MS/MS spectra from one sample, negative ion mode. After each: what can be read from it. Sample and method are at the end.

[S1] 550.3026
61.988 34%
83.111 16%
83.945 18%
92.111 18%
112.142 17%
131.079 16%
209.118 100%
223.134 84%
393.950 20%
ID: Formula candidates: C29H44NO9-, score 0.59. Under C29H44NO9-: fragment formulas: 223.134 C13H19O3-, 209.118 C12H17O3-. CE 27.5.

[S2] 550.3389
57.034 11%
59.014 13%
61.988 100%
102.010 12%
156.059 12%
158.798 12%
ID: By mass alone: 59.014 C2H3O2-, 57.034 C3H5O-. CE 27.5.

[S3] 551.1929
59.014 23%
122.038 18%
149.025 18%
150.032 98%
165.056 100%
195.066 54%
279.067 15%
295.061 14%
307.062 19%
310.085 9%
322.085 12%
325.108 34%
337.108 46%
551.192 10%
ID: Formula candidates: C30H31O10-, score 0.82. If right, neutral C30H32O10, [M-H]-. Under C30H31O10-: fragments: 337.108 C20H17O5-, 325.108 C19H17O5-, 307.062 C18H11O5-, 295.061 C17H11O5-, 279.067 C17H11O4-, 195.066 C10H11O4-, 165.056 C9H9O3-, 149.025 C8H5O3-, 59.014 C2H3O2-. CE 27.5.

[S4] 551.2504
59.014 5% (C2H3O2-)
71.014 3%
85.030 1%
101.025 1%
117.035 1%
132.022 2%
133.030 31% (C8H5O2-)
135.045 8% (C8H7O2-)
161.025 100% (C9H5O3-)
162.028 1%
169.014 1%
179.035 4%
399.130 2%
551.250 72% (precursor)
ID: C28H39O11-; most likely C28H40O11 as [M-H]-. No structure assigned. Likely class: Prenol lipids. CE 27.5.

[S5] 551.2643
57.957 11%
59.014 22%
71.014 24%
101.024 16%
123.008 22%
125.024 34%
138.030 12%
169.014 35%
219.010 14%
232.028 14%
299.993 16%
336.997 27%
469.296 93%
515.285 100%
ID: By mass alone: 125.024 C6H5O3-, 101.024 C4H5O3-, 71.014 C3H3O2-, 59.014 C2H3O2-. CE 27.5.

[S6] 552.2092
59.014 100% (C2H3O2-)
69.087 31%
71.014 55% (C3H3O2-)
85.029 12% (C4H5O2-)
89.025 75% (C3H5O3-)
101.025 12% (C4H5O3-)
113.025 13% (C5H5O3-)
149.046 29% (C5H9O5-)
162.032 72% (C9H6O3-•)
166.063 17% (C9H10O3-•)
177.056 72% (C10H9O3-)
391.213 43% (C22H31O6- loss of C4H3NO6)
420.175 15%
552.217 43%
ID: Best ion formula, uncertain: C26H34NO12-. CE 27.5.

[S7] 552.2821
59.014 7% (C2H3O2-)
83.051 7% (C5H7O-)
109.066 12% (C7H9O-)
163.113 8% (C11H15O-)
169.014 8% (C7H5O5-)
181.124 8% (C11H17O2-)
185.119 11% (C10H17O3-)
207.103 31% (C12H15O3-)
209.119 100% (C12H17O3-)
225.113 24% (C12H17O4-)
227.129 18% (C12H19O4-)
299.150 8% (C15H23O6-)
473.257 28% (C27H37O7- loss of CH5NO3)
491.266 12% (C27H39O8- loss of CH3NO2)
ID: Best ion formula, uncertain: C28H42NO10-. CE 27.5.

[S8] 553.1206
87.009 12% (C3H3O3-)
123.045 62% (C7H7O2-)
125.025 3%
135.030 4% (C4H7O5-)
149.061 13% (C9H9O2-)
150.033 3%
165.055 10% (C9H9O3-)
193.051 12% (C10H9O4-)
195.031 15% (C9H7O5-)
255.024 5%
255.051 100% (C11H11O7-)
256.054 5%
300.999 9%
454.966 4%
ID: Best ion formula, uncertain: C24H25O15-. CE 27.5.

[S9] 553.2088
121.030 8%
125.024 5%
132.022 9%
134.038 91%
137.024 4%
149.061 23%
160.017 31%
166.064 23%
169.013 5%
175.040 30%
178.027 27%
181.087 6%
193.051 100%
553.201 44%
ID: Formula candidates: C31H29N4O6-, score 0.16. CE 27.5.

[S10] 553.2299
59.014 9% (C2H3O2-)
107.014 9%
123.009 10%
125.025 29% (C6H5O3-)
135.045 12% (C8H7O2-)
169.014 32% (C7H5O5-)
179.071 7% (C10H11O3-)
180.079 26% (C10H12O3-•)
192.079 7%
358.143 8%
361.165 10% (C20H25O6- loss of C7H12O6)
373.166 7% (C21H25O6- loss of C6H12O6)
391.105 7% (C19H19O9- loss of C8H18O3)
391.176 100% (C21H27O7- loss of C6H10O5)
ID: Best ion formula, uncertain: C27H37O12-. CE 27.5.

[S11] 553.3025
59.014 9% (C2H3O2-)
85.030 12% (C4H5O2-)
107.014 23%
123.009 7%
125.025 58% (C6H5O3-)
161.025 7% (C9H5O3-)
169.014 73% (C7H5O5-)
193.015 6% (C9H5O5-)
273.150 18% (C17H21O3-)
329.104 7%
373.203 15% (C22H29O5- loss of C7H16O5)
391.104 54%
391.213 100% (C22H31O6- loss of C7H14O4)
475.270 12% (C27H39O7- loss of C2H6O3)
ID: Best ion formula, uncertain: C29H45O10-. CE 27.5.

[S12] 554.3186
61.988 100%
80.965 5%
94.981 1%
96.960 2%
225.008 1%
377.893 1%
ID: Formula candidates: C26H52NO7S2-, score 0.13. CE 27.5.

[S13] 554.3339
59.014 5% (C2H3O2-)
61.988 100%
69.887 2%
69.890 1%
183.103 2%
ID: Best ion formula, uncertain: C29H48NO9-. CE 27.5.

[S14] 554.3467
59.014 22% (C2H3O2-)
69.077 3%
78.959 17% (O3P-)
152.996 3%
168.043 3%
224.069 8% (C7H15NO5P-)
242.080 1%
255.233 100% (C16H31O2-)
256.237 3%
472.350 2%
480.310 64% (C23H47NO7P- loss of C3H6O2)
481.316 3%
554.354 1%
ID: Likely the lipid LPC 16:0 (C24H50NO7P, [M+CH3COO]-). CE 27.5.

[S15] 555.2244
121.030 6% (C7H5O2-)
122.038 16% (C7H6O2-•)
149.025 18% (C8H5O3-)
150.032 92% (C8H6O3-•)
164.048 5%
165.056 100% (C9H9O3-)
180.043 6%
195.066 62% (C10H11O4-)
299.093 5% (C17H15O5-)
311.093 5% (C18H15O5-)
314.117 7%
329.140 16% (C19H21O5-)
341.140 11% (C20H21O5-)
507.203 9% (C29H31O8- loss of CH4O2)
ID: Tentatively COc1cc(CC2COC(c3ccc(OC(CO)C(O)c4ccc(O)c(OC)c4)c(OC)c3)C2CO)ccc1O or a related isomer (C30H36O10, [M-H]-). CE 27.5.
Possible structures for C30H36O10 [M-H]- (probability): COc1cc(CC2COC(c3ccc(OC(CO)C(O)c4ccc(O)c(OC)c4)c(OC)c3)C2CO)ccc1O: 19%; COc1cc(C(O)C(CO)Oc2ccc(CC3COC(c4ccc(O)c(OC)c4)C3CO)cc2OC)ccc1O: 3%; other: 78%

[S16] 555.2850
71.014 6% (C3H3O2-)
78.986 6% (CH3O2S-)
79.957 9%
80.965 58% (HO3S-)
85.030 3% (C4H5O2-)
94.981 14% (CH3O3S-)
106.981 3% (C2H3O3S-)
122.976 3% (C2H3O4S-)
134.976 5% (C3H3O4S-)
148.991 5% (C4H5O4S-)
152.986 6% (C3H5O5S-)
164.986 10% (C4H5O5S-)
225.008 13% (C6H9O7S-)
555.285 100% (precursor)
ID: Tentatively the lipid SQMG 16:0 (C25H48O11S, [M-H]-). CE 27.5.

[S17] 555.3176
59.014 13% (C2H3O2-)
75.009 3%
83.050 14% (C5H7O-)
115.077 2%
159.103 11% (C8H15O3-)
201.128 2%
229.123 4%
245.155 4%
247.135 2%
317.175 4% (C19H25O4-)
335.187 3%
477.286 4%
495.297 100% (C27H43O8- loss of C2H4O2)
496.300 7%
ID: C29H47O10-; most likely C27H44O8 as [M+CH3COO]-. No structure assigned. Likely class: Steroids and steroid derivatives. CE 27.5.
Possible structures for C27H44O8 [M+CH3COO]- (probability): CC(C)(O)CCC(O)C(C)(O)C1CCC2(O)C3=CC(=O)C4(O)CC(O)C(O)CC4(C)C3CCC12C: 7%; CC(C)(O)CCC(O)C(C)(O)C1CCC2(O)C3=CC(=O)C4CC(O)(O)C(O)CC4(C)C3CCC12C: 5%; Turkesterone, CC(C)(O)CCC(O)C(C)(O)C1CCC2(O)C3=CC(=O)C4CC(O)C(O)CC4(C)C3C(O)CC12C: 5%; other: 83%

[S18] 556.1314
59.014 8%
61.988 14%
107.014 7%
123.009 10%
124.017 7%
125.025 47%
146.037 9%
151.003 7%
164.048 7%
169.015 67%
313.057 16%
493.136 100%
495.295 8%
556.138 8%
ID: By mass alone: 125.025 C6H5O3-, 59.014 C2H3O2-. CE 27.5.

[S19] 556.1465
61.988 3%
107.014 27%
111.009 2%
124.017 8%
125.025 46% (C6H5O3-)
139.004 2%
140.012 2%
147.045 1%
168.006 2%
169.014 100% (C7H5O5-)
170.018 1%
202.051 4% (C11H8NO3-)
246.041 3%
556.146 17% (precursor)
ID: Best ion formula, uncertain: C27H26NO12-. CE 27.5.

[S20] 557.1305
61.988 58%
107.014 12%
108.022 10% (C6H4O2-•)
123.009 15%
124.017 14% (C6H4O3-•)
125.025 37% (C6H5O3-)
152.012 15% (C7H4O4-•)
168.007 15% (C7H4O5-•)
169.014 48% (C7H5O5-)
193.986 31%
313.057 16% (C13H13O9-)
449.072 37% (C20H17O12- loss of C7H8O)
466.075 39% (C20H18O13-•)
557.130 100% (precursor)
ID: Composition C27H25O13-; not identified further. CE 27.5.

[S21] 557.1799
57.034 21% (C3H5O-)
59.014 100% (C2H3O2-)
61.988 70%
71.014 40% (C3H3O2-)
99.045 19% (C5H7O2-)
101.024 24% (C4H5O3-)
113.024 18% (C5H5O3-)
125.024 29% (C6H5O3-)
150.032 24% (C8H6O3-•)
165.056 26% (C9H9O3-)
195.066 20% (C10H11O4-)
341.104 37%
351.108 18%
371.151 70% (C21H23O6- loss of C5H11ClO5)
ID: Best ion formula, uncertain: C26H34ClO11-. CE 27.5.

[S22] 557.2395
61.988 7%
121.030 12% (C7H5O2-)
122.037 16% (C7H6O2-•)
136.017 6%
149.025 30% (C8H5O3-)
150.032 90% (C8H6O3-•)
164.048 6%
165.056 100% (C9H9O3-)
166.064 29% (C9H10O3-•)
167.071 7% (C9H11O3-)
181.087 28% (C10H13O3-)
195.066 76% (C10H11O4-)
327.123 8% (C19H19O5-)
509.219 21% (C29H33O8- loss of CH4O2)
ID: Tentatively COc1cc(CC(CO)C(CO)Cc2ccc(OC(CO)C(O)c3ccc(O)c(OC)c3)c(OC)c2)ccc1O or a related isomer (C30H38O10, [M-H]-). CE 27.5.
Possible structures for C30H38O10 [M-H]- (probability): COc1cc(CC(CO)C(CO)Cc2ccc(OC(CO)C(O)c3ccc(O)c(OC)c3)c(OC)c2)ccc1O: 27%; other: 73%

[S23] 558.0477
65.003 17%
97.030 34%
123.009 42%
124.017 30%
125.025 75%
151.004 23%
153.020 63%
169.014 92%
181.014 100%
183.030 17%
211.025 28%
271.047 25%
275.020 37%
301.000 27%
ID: By mass alone: 125.025 C6H5O3-, 97.030 C5H5O2-. CE 27.5.

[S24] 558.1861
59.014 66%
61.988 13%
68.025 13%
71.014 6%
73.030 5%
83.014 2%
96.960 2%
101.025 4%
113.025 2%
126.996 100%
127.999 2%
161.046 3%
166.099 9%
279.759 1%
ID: By mass alone: 166.099 C8H12N3O-, 73.030 C3H5O2-, 71.014 C3H3O2-, 68.025 C2H2N3-, 59.014 C2H3O2-. CE 27.5.

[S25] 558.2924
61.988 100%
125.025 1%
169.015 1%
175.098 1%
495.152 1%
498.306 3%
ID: Formula candidates: C27H44NO11-, score 0.86. CE 27.5.

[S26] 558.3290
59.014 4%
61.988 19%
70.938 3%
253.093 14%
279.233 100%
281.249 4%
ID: Formula candidates: C28H48NO10-, score 0.86. Under C28H48NO10-: peaks explained: 279.233 C18H31O2-, 253.093 C9H17O8-. CE 27.5.

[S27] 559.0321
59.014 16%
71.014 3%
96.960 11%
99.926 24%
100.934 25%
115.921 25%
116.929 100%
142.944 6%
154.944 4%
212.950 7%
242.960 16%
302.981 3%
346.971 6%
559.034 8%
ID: Likely inorganic or metal-containing ion. CE 27.5.

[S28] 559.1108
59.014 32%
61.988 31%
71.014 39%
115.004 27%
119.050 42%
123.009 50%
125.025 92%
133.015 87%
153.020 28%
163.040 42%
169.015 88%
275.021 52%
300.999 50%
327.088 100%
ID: By mass alone: 125.025 C6H5O3-, 115.004 C4H3O4-, 71.014 C3H3O2-, 59.014 C2H3O2-. CE 27.5.

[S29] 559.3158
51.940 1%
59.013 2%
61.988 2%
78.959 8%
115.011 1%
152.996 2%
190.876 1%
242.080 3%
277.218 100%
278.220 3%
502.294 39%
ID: Formula candidates: C27H48N2O8P-, score 0.78. If right, neutral C27H49N2O8P, [M-H]-. Under C27H48N2O8P-: assigned ions: 502.294 C25H45NO7P-, 277.218 C18H29O2-, 78.959 O3P-. CE 27.5.

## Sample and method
Study organism: Stachyurus yunnanensis
MS platform: Q Exactive
Title: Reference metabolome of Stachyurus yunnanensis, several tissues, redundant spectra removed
